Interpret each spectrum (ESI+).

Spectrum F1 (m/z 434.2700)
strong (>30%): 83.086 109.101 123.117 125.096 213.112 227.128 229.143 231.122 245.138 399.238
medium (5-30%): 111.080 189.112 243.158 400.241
Fragments with one fitting formula: 123.117 C9H15+, 109.101 C8H13+, 83.086 C6H11+. Eluted at 3.2 min.

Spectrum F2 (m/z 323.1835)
strong (>30%): 149.060 [C9H9O2+ (loss of C9H18O3)] 323.183 [C18H27O5+ precursor]
medium (5-30%): 69.034 [C4H5O+] 95.086 [C7H11+] 97.028 [C5H5O2+] 99.044 [C5H7O2+] 99.080 [C6H11O+] 107.085 [C8H11+] 109.065 [C7H9O+] 123.080 [C8H11O+] 135.080 [C9H11O+ (loss of C9H16O4)] 153.091 [C9H13O2+ (loss of C9H14O3)] 287.164 [C18H23O3+ (loss of 2 H2O)] 305.174 [C18H25O4+ (loss of H2O)]
Ion formula probably C18H27O5+. A better scan would help confirm this. Eluted at 3.2 min.

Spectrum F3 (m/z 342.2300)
strong (>30%): 95.086 [C7H11+] 105.034 [C7H5O+] 125.096 [C8H13O+] 163.075 [C10H11O2+ (loss of C8H21NO3)] 267.159 [C15H23O4+ (loss of C3H9NO)]
medium (5-30%): 81.070 [C6H9+] 99.044 [C5H7O2+] 107.085 [C8H11+] 109.101 [C8H13+] 121.101 [C9H13+] 123.080 [C8H11O+] 153.091 [C9H13O2+ (loss of C9H19NO3)] 189.112 [C9H17O4+ (loss of C9H15NO)] 195.102 [C11H15O3+ (loss of C7H17NO2)]
Ion formula probably C18H32NO5+. A better scan would help confirm this. Eluted at 3.2 min.

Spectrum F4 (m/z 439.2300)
strong (>30%): 439.228 [C21H36NaO8+ precursor]
medium (5-30%): 81.070 [C6H9+] 85.065 [C5H9O+] 89.060 [C4H9O2+] 95.086 [C7H11+] 99.044 [C5H7O2+] 101.060 [C5H9O2+] 107.086 [C8H11+] 109.065 [C7H9O+] 121.101 [C9H13+] 125.096 [C8H13O+] 149.096 [C10H13O+] 167.107 [C10H15O2+] 213.112 [C11H17O4+]
Likely formula C21H36O8 ([M+Na]+, ion C21H36NaO8+). A better scan would help confirm this. Eluted at 3.2 min.

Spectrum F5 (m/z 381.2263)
strong (>30%): 95.085 [C7H11+] 99.044 [C5H7O2+] 381.225 [C21H33O6+ precursor]
medium (5-30%): 81.070 [C6H9+] 89.060 93.070 [C7H9+] 107.085 [C8H11+] 109.065 [C7H9O+] 109.101 [C8H13+] 123.080 [C8H11O+] 125.096 [C8H13O+] 127.112 [C8H15O+] 133.101 [C10H13+] 149.096 [C10H13O+]
Ion formula probably C21H33O6+. Eluted at 3.2 min.

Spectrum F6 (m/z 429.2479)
strong (>30%): 97.101 [C7H13+] 99.044 [C5H7O2+] 107.086 [C8H11+] 121.101 [C9H13+] 125.096 [C8H13O+] 133.065 [C9H9O+] 377.270
medium (5-30%): 81.070 [C6H9+] 93.070 [C7H9+] 95.086 [C7H11+] 123.080 [C8H11O+] 127.112 [C8H15O+] 139.112 [C9H15O+] 155.107 [C9H15O2+]
Ion formula C22H37O8+; adduct and structure open. A better scan would help confirm this. Eluted at 3.2 min.

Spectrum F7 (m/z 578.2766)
strong (>30%): 95.049 [C6H7O+] 143.086 [C11H11+] 159.117 [C12H15+] 201.127 [C14H17O+]
medium (5-30%): 81.070 [C6H9+] 117.070 [C9H9+] 121.065 [C8H9O+] 131.086 [C10H11+] 144.089 155.086 [C12H11+] 157.101 [C12H13+] 183.117 [C14H15+] 202.131 261.148 [C16H21O3+]
Likely formula C26H40O13 ([M+NH4]+, ion C26H44NO13+). Eluted at 3.2 min.

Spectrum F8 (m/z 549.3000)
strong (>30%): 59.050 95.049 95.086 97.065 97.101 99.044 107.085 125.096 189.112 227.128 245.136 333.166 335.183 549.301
Fragments with one fitting formula: 107.085 C8H11+, 97.101 C7H13+, 95.086 C7H11+, 59.050 C3H7O+. Tentative formulas, best first: C29H45N2O6S+ (score 0.23, explains 96%). Eluted at 3.2 min.

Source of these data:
Source: Homo sapiens
Mass spectrometer: Q Exactive
Extract: ethanol-water (9:1)
Method: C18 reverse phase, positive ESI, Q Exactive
Material: arm skin swab
Time: day 6
